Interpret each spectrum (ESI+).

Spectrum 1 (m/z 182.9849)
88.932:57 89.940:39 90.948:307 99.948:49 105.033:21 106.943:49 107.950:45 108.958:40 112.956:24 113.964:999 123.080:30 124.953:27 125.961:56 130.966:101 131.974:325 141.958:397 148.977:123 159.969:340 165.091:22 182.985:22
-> Reads as inorganic or metal-containing ion. RT = 1.1 min

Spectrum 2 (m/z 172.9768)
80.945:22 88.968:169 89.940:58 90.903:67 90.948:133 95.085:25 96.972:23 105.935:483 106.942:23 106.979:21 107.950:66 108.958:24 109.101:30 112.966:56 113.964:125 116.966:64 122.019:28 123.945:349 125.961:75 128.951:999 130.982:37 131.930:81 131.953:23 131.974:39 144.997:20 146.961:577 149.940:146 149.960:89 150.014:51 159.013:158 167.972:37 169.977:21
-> Reads as inorganic or metal-containing ion. RT = 0.8 min

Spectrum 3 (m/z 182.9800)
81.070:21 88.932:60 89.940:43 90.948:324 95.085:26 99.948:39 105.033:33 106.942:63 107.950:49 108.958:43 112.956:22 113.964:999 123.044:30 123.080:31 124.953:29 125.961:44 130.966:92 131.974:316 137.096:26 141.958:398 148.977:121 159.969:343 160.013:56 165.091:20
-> Reads as inorganic or metal-containing ion. RT = 0.9 min

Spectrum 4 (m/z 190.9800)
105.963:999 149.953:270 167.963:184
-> Reads as inorganic or metal-containing ion. RT = 0.6 min

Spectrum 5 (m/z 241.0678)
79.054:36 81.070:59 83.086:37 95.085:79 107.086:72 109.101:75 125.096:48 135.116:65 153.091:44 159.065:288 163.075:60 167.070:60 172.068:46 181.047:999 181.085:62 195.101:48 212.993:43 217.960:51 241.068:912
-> [M+Na]+ of C9H14O6; probably triacetin, CC(=O)OCC(COC(C)=O)OC(C)=O or a near isomer. RT = 0.5 min.
Chance of each structure for C9H14O6 [M+Na]+: triacetin, CC(=O)OCC(COC(C)=O)OC(C)=O, p=0.34; other, p=0.66
Peaks: 81.070 C6H9+; 95.085 C7H11+; 159.065 C7H11O4+; 167.070 C9H11O3+; 181.047 C7H10NaO4+; 241.068 precursor

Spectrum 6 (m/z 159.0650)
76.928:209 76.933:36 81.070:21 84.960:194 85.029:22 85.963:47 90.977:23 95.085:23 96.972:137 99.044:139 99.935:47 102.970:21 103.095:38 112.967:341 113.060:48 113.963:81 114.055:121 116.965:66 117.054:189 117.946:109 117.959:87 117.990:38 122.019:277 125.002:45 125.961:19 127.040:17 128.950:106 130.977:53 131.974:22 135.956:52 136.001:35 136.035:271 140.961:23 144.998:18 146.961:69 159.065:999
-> Ion formula C7H11O4+; adduct and structure open. May be an in-source fragment. Much of the strong signal is not assigned to this ion. RT = 0.7 min

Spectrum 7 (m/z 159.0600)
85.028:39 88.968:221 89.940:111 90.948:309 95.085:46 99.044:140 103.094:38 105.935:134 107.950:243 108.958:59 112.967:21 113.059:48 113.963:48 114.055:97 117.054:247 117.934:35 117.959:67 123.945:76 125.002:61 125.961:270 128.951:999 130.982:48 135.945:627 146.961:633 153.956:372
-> No annotation. RT = 1.0 min

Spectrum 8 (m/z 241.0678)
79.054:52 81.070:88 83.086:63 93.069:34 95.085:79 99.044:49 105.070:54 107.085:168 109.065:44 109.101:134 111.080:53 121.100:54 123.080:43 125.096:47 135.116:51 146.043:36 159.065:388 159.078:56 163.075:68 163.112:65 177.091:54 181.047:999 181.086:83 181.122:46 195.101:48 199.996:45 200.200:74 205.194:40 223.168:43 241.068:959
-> [M+Na]+ of C9H14O6; probably triacetin, CC(=O)OCC(COC(C)=O)OC(C)=O or a near isomer. RT = 0.9 min.
Chance of each structure for C9H14O6 [M+Na]+: triacetin, CC(=O)OCC(COC(C)=O)OC(C)=O, p=0.34; other, p=0.66
Peaks: 79.054 C6H7+; 81.070 C6H9+; 83.086 C6H11+; 95.085 C7H11+; 99.044 C5H7O2+; 105.070 C8H9+; 109.065 C7H9O+; 111.080 C7H11O+; 123.080 C8H11O+; 159.065 C7H11O4+; 181.047 C7H10NaO4+; 241.068 precursor

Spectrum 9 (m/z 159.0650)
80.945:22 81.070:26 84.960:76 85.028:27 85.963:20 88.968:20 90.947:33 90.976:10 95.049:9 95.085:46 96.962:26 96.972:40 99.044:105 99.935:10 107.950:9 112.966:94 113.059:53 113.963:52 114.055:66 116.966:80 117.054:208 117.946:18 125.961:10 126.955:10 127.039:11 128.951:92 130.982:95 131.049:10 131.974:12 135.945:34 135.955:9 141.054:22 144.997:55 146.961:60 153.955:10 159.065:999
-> Ion formula C7H11O4+; adduct and structure open. May be an in-source fragment. RT = 0.8 min

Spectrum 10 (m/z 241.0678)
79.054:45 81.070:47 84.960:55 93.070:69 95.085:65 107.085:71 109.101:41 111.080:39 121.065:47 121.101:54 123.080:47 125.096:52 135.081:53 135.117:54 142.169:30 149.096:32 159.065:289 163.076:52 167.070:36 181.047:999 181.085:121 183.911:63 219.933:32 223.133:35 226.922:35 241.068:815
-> [M+Na]+ of C9H14O6; probably triacetin, CC(=O)OCC(COC(C)=O)OC(C)=O or a near isomer. RT = 0.8 min.
Chance of each structure for C9H14O6 [M+Na]+: triacetin, CC(=O)OCC(COC(C)=O)OC(C)=O, p=0.35; other, p=0.65
Peaks: 79.054 C6H7+; 81.070 C6H9+; 93.070 C7H9+; 95.085 C7H11+; 121.065 C8H9O+; 123.080 C8H11O+; 159.065 C7H11O4+; 181.047 C7H10NaO4+; 241.068 precursor

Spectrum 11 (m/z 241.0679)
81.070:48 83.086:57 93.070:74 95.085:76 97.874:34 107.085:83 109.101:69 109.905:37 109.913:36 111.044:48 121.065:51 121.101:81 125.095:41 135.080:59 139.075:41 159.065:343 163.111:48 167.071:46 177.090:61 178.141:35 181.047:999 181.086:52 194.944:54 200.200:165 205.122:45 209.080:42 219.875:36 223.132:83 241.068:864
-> [M+Na]+ of C9H14O6; probably triacetin, CC(=O)OCC(COC(C)=O)OC(C)=O or a near isomer. RT = 1.1 min.
Chance of each structure for C9H14O6 [M+Na]+: triacetin, CC(=O)OCC(COC(C)=O)OC(C)=O, p=0.34; other, p=0.66
Peaks: 81.070 C6H9+; 83.086 C6H11+; 93.070 C7H9+; 95.085 C7H11+; 111.044 C6H7O2+; 121.065 C8H9O+; 139.075 C8H11O2+; 159.065 C7H11O4+; 167.071 C9H11O3+; 181.047 C7H10NaO4+; 241.068 precursor

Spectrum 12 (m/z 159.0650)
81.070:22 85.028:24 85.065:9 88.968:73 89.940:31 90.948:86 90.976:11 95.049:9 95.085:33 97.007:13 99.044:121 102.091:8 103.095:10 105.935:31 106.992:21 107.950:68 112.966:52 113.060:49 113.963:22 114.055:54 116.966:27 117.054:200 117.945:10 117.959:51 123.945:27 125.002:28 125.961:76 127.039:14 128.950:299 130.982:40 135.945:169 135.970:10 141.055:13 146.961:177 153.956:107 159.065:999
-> Ion formula C7H11O4+; adduct and structure open. May be an in-source fragment. RT = 0.9 min

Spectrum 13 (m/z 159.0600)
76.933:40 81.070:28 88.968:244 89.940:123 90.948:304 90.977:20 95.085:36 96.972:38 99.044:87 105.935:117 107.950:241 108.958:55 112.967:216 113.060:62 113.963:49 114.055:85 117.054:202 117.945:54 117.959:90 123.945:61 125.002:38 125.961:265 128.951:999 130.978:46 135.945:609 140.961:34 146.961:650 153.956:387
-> Not annotated. RT = 1.1 min

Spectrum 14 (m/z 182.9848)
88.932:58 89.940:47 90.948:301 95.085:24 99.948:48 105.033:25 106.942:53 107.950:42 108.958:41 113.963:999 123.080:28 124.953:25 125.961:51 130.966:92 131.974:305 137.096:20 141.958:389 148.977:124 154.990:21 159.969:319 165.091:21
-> Reads as inorganic or metal-containing ion. RT = 1.0 min

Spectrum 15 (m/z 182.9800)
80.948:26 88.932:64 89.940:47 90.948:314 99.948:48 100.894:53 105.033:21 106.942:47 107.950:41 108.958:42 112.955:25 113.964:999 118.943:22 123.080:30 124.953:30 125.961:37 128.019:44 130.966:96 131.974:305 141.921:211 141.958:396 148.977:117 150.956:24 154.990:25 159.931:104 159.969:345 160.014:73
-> Reads as inorganic or metal-containing ion. RT = 0.7 min

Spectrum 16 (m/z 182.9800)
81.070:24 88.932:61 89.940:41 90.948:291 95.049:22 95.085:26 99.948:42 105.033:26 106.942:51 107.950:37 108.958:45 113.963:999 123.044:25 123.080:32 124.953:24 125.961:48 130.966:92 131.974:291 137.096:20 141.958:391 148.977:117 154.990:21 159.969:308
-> Reads as inorganic or metal-containing ion. RT = 0.9 min
